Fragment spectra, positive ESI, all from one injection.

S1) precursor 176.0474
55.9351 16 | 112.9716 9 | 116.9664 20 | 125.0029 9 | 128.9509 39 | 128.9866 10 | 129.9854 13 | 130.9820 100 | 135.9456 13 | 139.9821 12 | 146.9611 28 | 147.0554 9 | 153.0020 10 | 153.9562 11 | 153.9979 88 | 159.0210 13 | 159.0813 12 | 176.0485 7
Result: Neutral losses: NH3 to 159.0210. RT = 5.9 min

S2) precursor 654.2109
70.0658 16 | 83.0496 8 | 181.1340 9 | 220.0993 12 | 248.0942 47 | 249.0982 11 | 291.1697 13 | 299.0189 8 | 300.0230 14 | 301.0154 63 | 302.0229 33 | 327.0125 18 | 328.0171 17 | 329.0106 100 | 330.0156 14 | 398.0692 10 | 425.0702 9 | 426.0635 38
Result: By mass alone: 83.0496 C5H7O+, 70.0658 C4H8N+. Possible markers: 70.0658 (proline immonium). RT = 6.0 min

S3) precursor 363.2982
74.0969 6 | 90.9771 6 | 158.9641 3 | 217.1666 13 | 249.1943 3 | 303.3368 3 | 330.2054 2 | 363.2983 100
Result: Composition C20H40N2NaO2+; not identified further. This ion alone may not settle the call. RT = 7.0 min

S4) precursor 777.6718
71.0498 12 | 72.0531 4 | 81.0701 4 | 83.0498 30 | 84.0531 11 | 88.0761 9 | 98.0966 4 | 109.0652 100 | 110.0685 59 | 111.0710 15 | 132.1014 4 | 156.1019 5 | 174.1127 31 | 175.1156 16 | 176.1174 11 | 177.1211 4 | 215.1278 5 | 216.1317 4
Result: By mass alone: 174.1127 C8H16NO3+, 109.0652 C7H9O+, 88.0761 C4H10NO+, 83.0498 C5H7O+. RT = 5.9 min

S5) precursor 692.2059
74.0970 4 | 138.0529 3 | 248.0944 3 | 251.1362 3 | 277.1161 2 | 303.1683 4 | 303.3224 5 | 327.0126 12 | 331.1624 7 C13H23N4O6+ | 348.1895 2 | 349.1738 4 | 374.1683 5 | 384.0316 100 | 385.0337 11 | 386.0305 8 C21H13BrN3+ | 649.1595 4 | 674.1948 2 | 692.2027 5 C32H40BrN5NaO6+ (precursor)
Result: Tentatively CC(C)CC1C(=O)N2CCCC2C2(O)OC(NC(=O)C3(O)C=C4c5cccc6[nH]c(Br)c(c56)CC4N(C)C3)(C(C)C)C(=O)N12 or a related isomer (C32H40BrN5O6, [M+Na]+). RT = 6.0 min.
Ranked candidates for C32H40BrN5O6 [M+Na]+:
  CC(C)CC1C(=O)N2CCCC2C2(O)OC(NC(=O)C3(O)C=C4c5cccc6[nH]c(Br)c(c56)CC4N(C)C3)(C(C)C)C(=O)N12: 0.16
  CC(C)CC1C(=O)N2CCCC2C2(O)OC(NC(=O)C3C=C4c5cccc6[nH]c(Br)c(c56)CC4[N+](C)([O-])C3)(C(C)C)C(=O)N12: 0.05
  CCC(C)C1C(=O)N2CCCC2C2(O)OC(NC(=O)C3(O)C=C4c5cccc6[nH]c(Br)c(c56)CC4N(C)C3)(C(C)C)C(=O)N12 (in silico): 0.03
  something else: 0.76

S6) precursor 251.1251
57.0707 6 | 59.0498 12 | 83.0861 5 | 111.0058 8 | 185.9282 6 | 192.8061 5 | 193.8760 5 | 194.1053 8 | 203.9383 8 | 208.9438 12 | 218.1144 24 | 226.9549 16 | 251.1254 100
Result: Best ion formula, uncertain: C12H20NaO4+. This scan alone may not settle the call. RT = 6.7 min

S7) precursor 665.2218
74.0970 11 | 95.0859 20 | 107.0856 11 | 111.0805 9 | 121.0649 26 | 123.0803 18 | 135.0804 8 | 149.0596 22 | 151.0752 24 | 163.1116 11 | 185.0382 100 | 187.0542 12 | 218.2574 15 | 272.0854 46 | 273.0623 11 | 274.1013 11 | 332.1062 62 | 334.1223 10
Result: By mass alone: 135.0804 C9H11O+, 123.0803 C8H11O+, 121.0649 C8H9O+, 111.0805 C7H11O+, 107.0856 C8H11+, 95.0859 C7H11+, 74.0970 C4H12N+. RT = 7.2 min

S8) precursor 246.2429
57.0707 5 C4H9+ (loss of C10H23NO2) | 58.0657 4 C3H8N+ (loss of C11H24O2) | 69.0705 4 C5H9+ (loss of C9H23NO2) | 70.0655 6 C4H8N+ (loss of C10H24O2) | 88.0763 15 C4H10NO+ (loss of C10H22O) | 98.0606 8 | 100.0761 5 C5H10NO+ (loss of C9H22O) | 106.0866 10 C4H12NO2+ (loss of C10H20) | 124.0871 21 | 187.1479 9 | 192.9633 5 | 221.9317 6 | 222.9740 7 | 228.2327 9 C14H30NO+ (loss of H2O) | 246.2430 100 C14H32NO2+ (precursor)
Result: Composition C14H32NO2+; not identified further. RT = 5.8 min.
Ranked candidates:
  Myristic acid, CCCCCCCCCCCCCC(=O)O as [M+NH4]+: 0.30
  2-[decyl(2-hydroxyethyl)amino]ethanol, CCCCCCCCCCN(CCO)CCO as [M+H]+: 0.24
  something else: 0.46

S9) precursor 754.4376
71.0498 9 C4H7O+ | 81.0705 4 | 83.0497 26 C5H7O+ | 88.0763 7 C4H10NO+ | 98.0969 4 | 100.0760 2 | 109.0651 100 C7H9O+ | 110.0688 5 | 116.0710 4 | 132.1025 3 | 156.1023 4 | 174.1125 34 C8H16NO3+ | 215.1281 7 C11H19O4+ | 610.1648 3
Result: C39H64NO13+; most likely C39H63NO13 as [M+H]+. No structure assigned. RT = 5.8 min.
Ranked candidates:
  Leucomycin A5, CCCC(=O)OC1C(C)OC(OC2C(C)OC(OC3C(CC=O)CC(C)C(O)C=CC=CCC(C)OC(=O)CC(O)C3OC)C(O)C2N(C)C)CC1(C)O as [M+H-H2O]+: 0.07
  CCCC(=O)OC1C(C)OC(OC2C(C)OC(OC3C(CC=O)CC(C)=CC=CC=CCC(C)OC(=O)CC(O)C3OC)C(O)C2N(C)C)CC1(C)O as [M+H]+ (in silico): 0.05
  something else: 0.88

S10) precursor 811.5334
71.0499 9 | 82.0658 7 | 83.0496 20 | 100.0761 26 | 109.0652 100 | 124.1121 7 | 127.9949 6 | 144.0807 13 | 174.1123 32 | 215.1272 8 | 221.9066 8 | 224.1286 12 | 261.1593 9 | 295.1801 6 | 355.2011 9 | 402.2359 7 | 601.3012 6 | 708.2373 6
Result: By mass alone: 144.0807 C10H10N+, 124.1121 C8H14N+, 109.0652 C7H9O+, 100.0761 C5H10NO+, 83.0496 C5H7O+, 82.0658 C5H8N+. RT = 6.5 min

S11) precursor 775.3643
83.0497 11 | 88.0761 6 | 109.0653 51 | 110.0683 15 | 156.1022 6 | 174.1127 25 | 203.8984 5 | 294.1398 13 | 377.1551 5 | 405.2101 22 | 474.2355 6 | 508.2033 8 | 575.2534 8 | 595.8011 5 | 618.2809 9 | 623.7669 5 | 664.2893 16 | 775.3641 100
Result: By mass alone: 174.1127 C8H16NO3+, 156.1022 C8H14NO2+, 109.0653 C7H9O+, 88.0761 C4H10NO+, 83.0497 C5H7O+. RT = 6.5 min

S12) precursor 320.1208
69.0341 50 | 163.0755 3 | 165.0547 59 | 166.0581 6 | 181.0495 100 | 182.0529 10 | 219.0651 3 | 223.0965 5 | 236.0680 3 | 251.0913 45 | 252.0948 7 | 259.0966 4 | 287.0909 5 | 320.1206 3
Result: [M+H]+ of C17H18O6; best candidate, uncertain: Dechlorogriseofulvin, COC1=CC(=O)CC(C)C12Oc1cc(OC)cc(OC)c1C2=O. What was isolated is the M+1 isotope of that ion. RT = 6.9 min

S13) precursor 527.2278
74.0969 18 | 93.0702 6 C7H9+ | 105.0339 100 C7H5O+ | 105.0701 6 C8H9+ | 106.0368 8 | 109.0649 5 C7H9O+ | 121.0646 6 C8H9O+ | 121.1016 8 C9H13+ | 123.0806 7 C8H11O+ | 133.0650 11 C9H9O+ | 137.0963 5 C9H13O+ | 177.0909 9 C11H13O2+ | 207.1014 14 C12H15O3+ | 271.1677 6 | 281.1534 5 C19H21O2+ | 303.3201 6 | 309.1467 5 | 345.1690 7
Result: [M+H-H2O]+ of C29H36O10; best candidate, uncertain: 10-Deacetylbaccatin III, CC(=O)OC12COC1CC(O)C1(C)C(=O)C(O)C3=C(C)C(O)CC(O)(C(OC(=O)c4ccccc4)C21)C3(C)C. Class: Prenol lipids. RT = 7.1 min.
Ranked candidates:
  10-Deacetylbaccatin III, CC(=O)OC12COC1CC(O)C1(C)C(=O)C(O)C3=C(C)C(O)CC(O)(C(OC(=O)c4ccccc4)C21)C3(C)C as [M+H-H2O]+: 0.63
  CC(=O)OC12COC1CC(O)C1(C)C(=O)CC3=C(C)C(=O)CC(O)(C(OC(=O)c4ccccc4)C21)C3(C)C as [M+H]+: 0.13
  something else: 0.24

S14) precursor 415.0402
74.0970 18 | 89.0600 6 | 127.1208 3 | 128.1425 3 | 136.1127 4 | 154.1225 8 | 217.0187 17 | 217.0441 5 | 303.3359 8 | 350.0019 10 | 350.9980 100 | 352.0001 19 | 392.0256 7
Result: By mass alone: 154.1225 C9H16NO+, 89.0600 C4H9O2+, 74.0970 C4H12N+. RT = 6.7 min

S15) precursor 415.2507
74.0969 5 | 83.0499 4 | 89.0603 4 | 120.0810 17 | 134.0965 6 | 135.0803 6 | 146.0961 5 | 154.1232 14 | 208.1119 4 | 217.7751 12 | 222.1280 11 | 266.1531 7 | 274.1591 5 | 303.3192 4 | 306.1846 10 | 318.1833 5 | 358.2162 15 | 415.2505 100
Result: By mass alone: 154.1232 C9H16NO+, 135.0803 C9H11O+, 134.0965 C9H12N+, 120.0810 C8H10N+, 89.0603 C4H9O2+, 74.0969 C4H12N+. Possible markers: 120.0810 (phenylalanine immonium), 89.0603 (polyethylene glycol unit). RT = 6.2 min

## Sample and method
MS platform: Q Exactive HF
Preparation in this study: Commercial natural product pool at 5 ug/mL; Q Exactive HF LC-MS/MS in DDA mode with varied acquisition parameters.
Sample: method: DDA, isolation window setting 3; material: commercial natural products pool; dose: 5 ug/mL
Study: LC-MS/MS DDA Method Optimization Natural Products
